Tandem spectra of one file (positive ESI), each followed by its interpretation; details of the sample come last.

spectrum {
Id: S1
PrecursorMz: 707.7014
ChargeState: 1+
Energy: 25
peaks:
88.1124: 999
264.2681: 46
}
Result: Fragments with one fitting formula: 88.1124 C5H14N+. Formula candidates: C45H91N2O3+ (score 0.34, explains 79%). RT = 734 s

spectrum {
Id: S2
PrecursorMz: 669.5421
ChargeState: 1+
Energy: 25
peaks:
337.2735: 12
359.2534: 14
367.3201: 9
389.3020: 6 C23H42NaO3+
669.5417: 999 C41H74NaO5+ (precursor)
}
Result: Best ion formula, uncertain: C41H74NaO5+. Likely class: Glycerolipids. RT = 734 s

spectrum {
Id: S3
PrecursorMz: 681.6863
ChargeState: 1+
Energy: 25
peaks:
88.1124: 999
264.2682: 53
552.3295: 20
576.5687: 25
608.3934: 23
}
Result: Formula candidates: C43H89N2O3+ (score 0.81, explains 65%). If right, neutral C43H88N2O3, [M+H]+. If C43H89N2O3+: main product ions: 264.2682 C18H34N+, 88.1124 C5H14N+. RT = 736 s

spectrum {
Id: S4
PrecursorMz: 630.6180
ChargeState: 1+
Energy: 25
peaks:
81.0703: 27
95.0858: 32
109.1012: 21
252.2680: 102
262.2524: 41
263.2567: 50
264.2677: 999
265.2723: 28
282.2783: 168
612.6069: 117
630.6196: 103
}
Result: The ion is C42H80NO2+. This scan alone may not settle the call. RT = 736 s

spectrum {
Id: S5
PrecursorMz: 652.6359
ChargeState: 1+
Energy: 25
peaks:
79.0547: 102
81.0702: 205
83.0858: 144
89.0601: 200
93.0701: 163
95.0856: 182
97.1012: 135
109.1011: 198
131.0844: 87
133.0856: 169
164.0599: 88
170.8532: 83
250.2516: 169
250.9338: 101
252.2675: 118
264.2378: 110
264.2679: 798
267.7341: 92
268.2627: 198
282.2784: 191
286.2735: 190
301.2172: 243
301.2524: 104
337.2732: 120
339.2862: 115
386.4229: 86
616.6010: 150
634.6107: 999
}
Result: Fragments with one fitting formula: 109.1011 C8H13+, 97.1012 C7H13+, 95.0856 C7H11+, 93.0701 C7H9+, 89.0601 C4H9O2+, 83.0858 C6H11+, 81.0702 C6H9+, 79.0547 C6H7+. RT = 736 s

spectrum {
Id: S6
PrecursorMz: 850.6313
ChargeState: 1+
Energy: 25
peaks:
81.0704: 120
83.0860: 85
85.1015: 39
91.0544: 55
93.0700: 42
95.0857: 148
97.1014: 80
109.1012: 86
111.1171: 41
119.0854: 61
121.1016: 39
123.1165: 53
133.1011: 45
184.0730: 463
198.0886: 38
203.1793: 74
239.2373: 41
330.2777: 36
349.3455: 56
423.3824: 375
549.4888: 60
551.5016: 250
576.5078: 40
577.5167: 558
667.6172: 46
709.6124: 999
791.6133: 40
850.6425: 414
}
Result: The ion is C49H89NO8P+. RT = 736 s

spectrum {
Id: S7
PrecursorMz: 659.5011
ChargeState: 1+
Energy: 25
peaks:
79.0546: 176 C6H7+
81.0703: 691 C6H9+
83.0861: 575 C6H11+
85.1021: 136 C6H13+
95.0859: 824 C7H11+
97.1013: 428 C7H13+
107.0859: 172 C8H11+
109.1012: 540 C8H13+
111.1168: 355 C8H15+
121.1008: 324 C9H13+
123.1167: 249 C9H15+
133.0852: 193
135.1167: 294 C10H15+
137.1316: 149
161.1314: 169
177.1117: 130
203.1797: 148 C15H23+
213.1636: 130 C16H21+
265.2515: 262
301.2130: 276
313.2727: 999
314.2765: 939
321.3139: 245
337.2718: 410
338.2766: 219
338.8687: 129
386.2739: 141
624.5028: 345
}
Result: Best ion formula, uncertain: C37H72O7P+. This scan alone may not settle the call. RT = 737 s

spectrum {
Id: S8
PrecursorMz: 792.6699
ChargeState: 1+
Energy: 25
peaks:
252.2681: 84 C17H34N+
264.2679: 999 C18H34N+
282.2785: 82 C18H36NO+
600.6068: 20
612.6071: 92 C42H78NO+
614.6224: 55 C42H80NO+
630.6179: 50 C42H80NO2+
651.5335: 35
792.6706: 147 C48H90NO7+ (precursor)
}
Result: Tentatively the lipid HexCer 42:2;O2 (C48H91NO8, [M+H-H2O]+). RT = 737 s

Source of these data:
Sample origin: Mus musculus
Acquired on: Thermo Q Exactive Plus Orbitrap
Study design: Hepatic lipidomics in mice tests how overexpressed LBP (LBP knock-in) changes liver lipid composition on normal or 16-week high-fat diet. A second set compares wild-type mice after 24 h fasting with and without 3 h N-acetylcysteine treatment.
Genotype: wild type
Treatment: 24 h fasting, no NAC
Material: liver
Method: positive mode, reversed phase C18
Sample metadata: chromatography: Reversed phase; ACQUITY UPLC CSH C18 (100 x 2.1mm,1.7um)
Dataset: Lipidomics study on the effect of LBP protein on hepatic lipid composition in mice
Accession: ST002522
